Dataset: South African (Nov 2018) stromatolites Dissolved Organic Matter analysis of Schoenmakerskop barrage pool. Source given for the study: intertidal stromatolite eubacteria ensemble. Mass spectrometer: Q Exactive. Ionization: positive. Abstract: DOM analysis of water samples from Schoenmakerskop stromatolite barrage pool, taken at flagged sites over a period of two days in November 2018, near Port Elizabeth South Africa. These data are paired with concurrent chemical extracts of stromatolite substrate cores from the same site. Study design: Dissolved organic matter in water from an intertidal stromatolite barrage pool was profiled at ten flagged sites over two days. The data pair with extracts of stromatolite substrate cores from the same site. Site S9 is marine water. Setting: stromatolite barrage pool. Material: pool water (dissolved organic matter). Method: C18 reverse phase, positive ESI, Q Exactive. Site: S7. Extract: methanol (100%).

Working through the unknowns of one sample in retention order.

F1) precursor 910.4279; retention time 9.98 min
155.0703 100 C8H11O3+
83.0493 26 C5H7O+
169.0858 14 C9H13O3+
259.1176 13 C12H19O6+
87.0441 13 C4H7O2+
241.1068 12 C12H17O5+
345.1540 12 C16H25O8+
173.0808 11 C8H13O4+
255.1226 7 C13H19O5+
101.0598 5 C5H9O2+
273.1337 3
Result: Ion formula probably C41H68NO21+. Estimated probability 0.53.

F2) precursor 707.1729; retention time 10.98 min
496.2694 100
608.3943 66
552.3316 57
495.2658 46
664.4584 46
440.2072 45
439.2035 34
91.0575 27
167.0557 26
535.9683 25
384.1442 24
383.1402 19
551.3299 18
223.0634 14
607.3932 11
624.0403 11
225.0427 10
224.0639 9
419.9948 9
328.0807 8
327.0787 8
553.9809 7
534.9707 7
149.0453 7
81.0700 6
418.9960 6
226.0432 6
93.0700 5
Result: Fragments with one fitting formula: 93.0700 C7H9+, 81.0700 C6H9+.

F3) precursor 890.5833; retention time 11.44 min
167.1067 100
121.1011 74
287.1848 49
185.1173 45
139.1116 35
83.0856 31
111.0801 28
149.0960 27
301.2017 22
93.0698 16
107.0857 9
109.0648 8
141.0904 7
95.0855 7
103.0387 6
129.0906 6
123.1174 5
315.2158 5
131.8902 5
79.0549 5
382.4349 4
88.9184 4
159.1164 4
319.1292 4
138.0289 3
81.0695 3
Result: Fragments with one fitting formula: 167.1067 C10H15O2+, 149.0960 C10H13O+, 139.1116 C9H15O+, 129.0906 C7H13O2+, 111.0801 C7H11O+, 109.0648 C7H9O+, 107.0857 C8H11+, 103.0387 C4H7O3+, 95.0855 C7H11+, 93.0698 C7H9+, 83.0856 C6H11+.

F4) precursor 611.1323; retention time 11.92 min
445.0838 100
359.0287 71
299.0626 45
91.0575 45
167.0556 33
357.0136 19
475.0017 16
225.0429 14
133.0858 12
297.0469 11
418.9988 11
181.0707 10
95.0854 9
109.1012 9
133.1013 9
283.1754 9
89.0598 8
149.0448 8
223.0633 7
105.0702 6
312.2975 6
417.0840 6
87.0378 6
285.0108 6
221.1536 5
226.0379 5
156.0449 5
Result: Reads as siloxane background ion. Estimated probability 0.95.

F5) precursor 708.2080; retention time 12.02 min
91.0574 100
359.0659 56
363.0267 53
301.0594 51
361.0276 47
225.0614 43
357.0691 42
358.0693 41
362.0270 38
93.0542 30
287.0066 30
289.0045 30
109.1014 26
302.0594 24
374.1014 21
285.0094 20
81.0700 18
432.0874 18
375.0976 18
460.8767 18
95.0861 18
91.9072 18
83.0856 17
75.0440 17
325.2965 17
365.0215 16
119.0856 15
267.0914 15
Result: Fragments with one fitting formula: 119.0856 C9H11+, 109.1014 C8H13+, 93.0542 C3H9O3+, 83.0856 C6H11+, 81.0700 C6H9+, 75.0440 C3H7O2+.

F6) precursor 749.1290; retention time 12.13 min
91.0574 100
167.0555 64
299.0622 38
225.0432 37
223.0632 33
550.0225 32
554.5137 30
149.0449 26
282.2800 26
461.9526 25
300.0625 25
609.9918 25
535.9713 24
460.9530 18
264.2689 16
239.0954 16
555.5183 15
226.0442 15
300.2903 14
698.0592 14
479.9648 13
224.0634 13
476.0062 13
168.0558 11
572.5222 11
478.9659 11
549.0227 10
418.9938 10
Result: Fragments with one fitting formula: 168.0558 C10H6N3+.

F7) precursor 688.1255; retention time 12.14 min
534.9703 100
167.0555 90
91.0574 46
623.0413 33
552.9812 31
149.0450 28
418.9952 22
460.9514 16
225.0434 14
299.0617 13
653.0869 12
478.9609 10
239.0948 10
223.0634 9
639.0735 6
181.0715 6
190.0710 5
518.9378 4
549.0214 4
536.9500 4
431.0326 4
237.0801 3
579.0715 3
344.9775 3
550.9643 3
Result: Reads as siloxane background ion. Estimated probability 0.95.

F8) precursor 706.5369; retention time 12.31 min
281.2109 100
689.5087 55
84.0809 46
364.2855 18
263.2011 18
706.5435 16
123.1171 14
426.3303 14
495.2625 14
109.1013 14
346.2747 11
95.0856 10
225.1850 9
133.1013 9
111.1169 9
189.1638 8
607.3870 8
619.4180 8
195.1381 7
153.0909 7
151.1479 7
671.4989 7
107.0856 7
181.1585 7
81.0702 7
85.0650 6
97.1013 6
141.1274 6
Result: Losses from the precursor: NH3 to 689.5087. Formula candidates: C40H72N3O7+, score 0.75. Assuming C40H72N3O7+: assigned ions: 689.5087 C40H69N2O7+, 671.4989 C40H67N2O6+, 364.2855 C22H38NO3+, 346.2747 C22H36NO2+, 281.2109 C17H29O3+, 263.2011 C17H27O2+, 225.1850 C14H25O2+, 195.1381 C12H19O2+, 189.1638 C14H21+, 181.1585 C12H21O+, 153.0909 C9H13O2+, 151.1479 C11H19+, 141.1274 C9H17O+, 133.1013 C10H13+, 123.1171 C9H15+, 111.1169 C8H15+, 109.1013 C8H13+, 107.0856 C8H11+, 97.1013 C7H13+, 95.0856 C7H11+, 85.0650 C5H9O+, 84.0809 C5H10N+, 81.0702 C6H9+.

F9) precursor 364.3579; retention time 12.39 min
100.1120 100 C6H14N+
364.3600 19 C24H46NO+ (precursor)
343.1166 5
97.0651 4
Result: C24H46NO+; most likely C24H45NO as [M+H]+. No structure assigned. Estimated probability 0.74.

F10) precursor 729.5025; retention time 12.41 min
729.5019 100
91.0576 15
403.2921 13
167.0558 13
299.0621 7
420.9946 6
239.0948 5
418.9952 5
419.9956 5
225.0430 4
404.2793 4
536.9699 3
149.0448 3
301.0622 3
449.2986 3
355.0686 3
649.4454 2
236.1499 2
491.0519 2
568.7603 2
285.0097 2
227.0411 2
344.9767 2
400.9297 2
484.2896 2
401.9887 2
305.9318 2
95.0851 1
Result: Ion formula probably C40H70N2NaO8+. Another ion of the same compound would help confirm this.

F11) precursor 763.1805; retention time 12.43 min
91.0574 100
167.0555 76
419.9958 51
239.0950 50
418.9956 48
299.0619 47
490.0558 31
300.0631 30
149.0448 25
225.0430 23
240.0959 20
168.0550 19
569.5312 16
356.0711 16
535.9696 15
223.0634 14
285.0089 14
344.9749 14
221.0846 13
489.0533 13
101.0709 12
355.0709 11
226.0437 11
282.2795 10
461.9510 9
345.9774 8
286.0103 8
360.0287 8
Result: Fragments with one fitting formula: 149.0448 C5H9O5+, 101.0709 C4H9N2O+.

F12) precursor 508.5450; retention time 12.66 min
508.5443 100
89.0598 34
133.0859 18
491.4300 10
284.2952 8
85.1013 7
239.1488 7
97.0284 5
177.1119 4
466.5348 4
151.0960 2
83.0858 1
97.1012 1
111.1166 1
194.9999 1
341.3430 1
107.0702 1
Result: Losses from the precursor: C2H2O to 466.5348. Fragments with one fitting formula: 133.0859 C6H13O3+, 97.0284 C5H5O2+, 89.0598 C4H9O2+, 85.1013 C6H13+.

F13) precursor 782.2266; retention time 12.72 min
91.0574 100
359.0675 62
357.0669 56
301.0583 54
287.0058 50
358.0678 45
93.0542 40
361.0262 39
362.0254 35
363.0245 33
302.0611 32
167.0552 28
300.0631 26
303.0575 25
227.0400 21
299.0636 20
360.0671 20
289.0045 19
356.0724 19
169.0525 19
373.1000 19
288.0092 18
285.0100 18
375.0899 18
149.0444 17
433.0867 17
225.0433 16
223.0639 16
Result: Fragments with one fitting formula: 149.0444 C5H9O5+, 93.0542 C3H9O3+.

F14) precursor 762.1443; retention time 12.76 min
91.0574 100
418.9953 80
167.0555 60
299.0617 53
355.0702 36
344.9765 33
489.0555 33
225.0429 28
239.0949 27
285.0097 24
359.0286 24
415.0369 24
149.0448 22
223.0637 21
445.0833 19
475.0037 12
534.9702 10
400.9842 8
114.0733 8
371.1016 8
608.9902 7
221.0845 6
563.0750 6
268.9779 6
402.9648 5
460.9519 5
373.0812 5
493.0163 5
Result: Reads as siloxane background ion. Estimated probability 0.95.

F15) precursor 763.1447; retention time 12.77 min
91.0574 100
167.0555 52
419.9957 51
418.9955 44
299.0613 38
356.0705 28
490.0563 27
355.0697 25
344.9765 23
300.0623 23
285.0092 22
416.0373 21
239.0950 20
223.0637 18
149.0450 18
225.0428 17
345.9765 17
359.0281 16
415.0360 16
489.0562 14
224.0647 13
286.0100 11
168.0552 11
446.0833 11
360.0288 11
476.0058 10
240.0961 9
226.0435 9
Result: Fragments with one fitting formula: 168.0552 C10H6N3+.
